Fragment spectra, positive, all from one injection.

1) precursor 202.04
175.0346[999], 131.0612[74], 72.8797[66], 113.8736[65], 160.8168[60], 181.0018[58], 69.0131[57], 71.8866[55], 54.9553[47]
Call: Likely inorganic or metal-containing ion. A better scan would help confirm this. Confidence 0.78. Observed at 4.3 min.

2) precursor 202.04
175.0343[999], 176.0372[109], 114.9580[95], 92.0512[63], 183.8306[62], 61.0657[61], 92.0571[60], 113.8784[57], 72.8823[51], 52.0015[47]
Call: Likely inorganic or metal-containing ion. A better scan would help confirm this. Confidence 0.78. Observed at 4.7 min.

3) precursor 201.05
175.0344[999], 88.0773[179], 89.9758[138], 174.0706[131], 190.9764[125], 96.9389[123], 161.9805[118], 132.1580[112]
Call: Unassigned. Observed at 9.2 min.

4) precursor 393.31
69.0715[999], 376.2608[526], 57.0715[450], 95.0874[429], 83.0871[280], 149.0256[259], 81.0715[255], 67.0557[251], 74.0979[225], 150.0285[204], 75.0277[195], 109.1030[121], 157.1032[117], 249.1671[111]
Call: Likely siloxane background ion. A better scan would help confirm this. Confidence 0.93. Observed at 14.5 min.

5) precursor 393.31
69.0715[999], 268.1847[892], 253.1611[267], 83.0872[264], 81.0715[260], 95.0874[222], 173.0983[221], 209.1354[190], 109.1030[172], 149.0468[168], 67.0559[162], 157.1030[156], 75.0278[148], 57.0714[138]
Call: Likely siloxane background ion. A better scan would help confirm this. Confidence 0.93. Observed at 1.2 min.

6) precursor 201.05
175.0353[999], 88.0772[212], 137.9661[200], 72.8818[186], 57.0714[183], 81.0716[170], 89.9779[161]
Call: Unknown. Observed at 8.1 min.

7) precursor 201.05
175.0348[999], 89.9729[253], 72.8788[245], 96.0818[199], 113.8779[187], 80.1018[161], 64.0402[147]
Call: Unknown. Observed at 12.9 min.

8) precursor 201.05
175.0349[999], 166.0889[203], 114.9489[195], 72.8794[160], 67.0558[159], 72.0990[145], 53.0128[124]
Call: Low-mass fragments fit 53.0128 C2HN2+. Observed at 12.5 min.

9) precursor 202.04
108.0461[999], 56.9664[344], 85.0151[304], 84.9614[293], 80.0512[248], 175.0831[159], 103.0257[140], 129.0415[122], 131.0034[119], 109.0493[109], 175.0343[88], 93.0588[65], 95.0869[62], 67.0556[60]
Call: Likely inorganic or metal-containing ion. A better scan would help confirm this. Confidence 0.78. Observed at 1.6 min.

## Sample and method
Listed for the study as a whole: Bacteria, Fungi
Mass spectrometer: Q Exactive Plus
Material: building material coupon swab
Setting: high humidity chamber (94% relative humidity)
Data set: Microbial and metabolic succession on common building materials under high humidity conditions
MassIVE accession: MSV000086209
